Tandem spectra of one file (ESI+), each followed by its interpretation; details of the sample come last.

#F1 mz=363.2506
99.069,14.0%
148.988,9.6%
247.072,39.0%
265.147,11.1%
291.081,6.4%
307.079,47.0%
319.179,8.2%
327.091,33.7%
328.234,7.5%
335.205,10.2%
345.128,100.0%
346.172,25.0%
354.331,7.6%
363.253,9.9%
Ion formula probably C22H35O4+. A better scan would help confirm this. Some main peaks are unassigned, so the spectrum may be mixed. RT 0.4 min.

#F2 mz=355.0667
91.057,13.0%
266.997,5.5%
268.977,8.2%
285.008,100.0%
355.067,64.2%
Likely siloxane background ion. Confidence 0.95. RT 0.0 min.

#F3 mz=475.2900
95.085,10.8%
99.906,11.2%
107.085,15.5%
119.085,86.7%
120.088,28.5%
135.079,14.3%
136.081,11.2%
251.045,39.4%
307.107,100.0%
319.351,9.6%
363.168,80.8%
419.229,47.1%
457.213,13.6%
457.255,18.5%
Fragments with one fitting formula: 135.079 C9H11O+, 119.085 C9H11+, 107.085 C8H11+, 95.085 C7H11+. Formula: undetermined. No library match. RT 0.6 min.

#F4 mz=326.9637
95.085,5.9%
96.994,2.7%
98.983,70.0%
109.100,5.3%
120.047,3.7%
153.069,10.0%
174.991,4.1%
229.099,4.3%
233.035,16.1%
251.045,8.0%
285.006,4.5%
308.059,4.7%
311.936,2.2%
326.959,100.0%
Fragments with one fitting formula: 109.100 C8H13+, 95.085 C7H11+. Formula: undetermined. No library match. RT 0.8 min.

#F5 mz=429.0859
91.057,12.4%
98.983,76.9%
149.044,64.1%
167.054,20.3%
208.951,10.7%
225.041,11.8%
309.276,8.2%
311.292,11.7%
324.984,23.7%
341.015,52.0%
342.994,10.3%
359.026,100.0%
Likely siloxane background ion. Confidence 0.95. RT 0.2 min.

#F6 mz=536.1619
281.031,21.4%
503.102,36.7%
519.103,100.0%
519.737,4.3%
Likely siloxane background ion. A better scan would help confirm this. Confidence 0.93. RT 0.2 min.

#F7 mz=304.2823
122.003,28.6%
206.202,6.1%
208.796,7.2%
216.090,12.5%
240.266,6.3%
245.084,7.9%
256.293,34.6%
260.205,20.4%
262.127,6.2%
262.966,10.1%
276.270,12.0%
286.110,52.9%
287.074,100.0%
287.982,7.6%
The ion is C17H38NO3+. A better scan would help confirm this. Some main peaks are unassigned, so the spectrum may be mixed. RT 0.8 min.

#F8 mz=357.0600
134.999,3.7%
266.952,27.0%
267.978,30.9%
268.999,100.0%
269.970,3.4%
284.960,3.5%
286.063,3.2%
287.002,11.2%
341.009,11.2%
Likely inorganic or metal-containing ion. A better scan would help confirm this. Confidence 0.70. RT 0.1 min.

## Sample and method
Species: Homo sapiens
Mass spectrometer: LTQ Orbitrap Velos
Preparation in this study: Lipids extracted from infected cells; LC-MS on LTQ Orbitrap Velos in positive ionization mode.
Strain: 2B4
Material: cells
Time: 36 h post-infection
Method: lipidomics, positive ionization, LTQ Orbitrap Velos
Dose: MOI 5
Treatment: icSARS-CoV delta ORF6 mutant infection
Title: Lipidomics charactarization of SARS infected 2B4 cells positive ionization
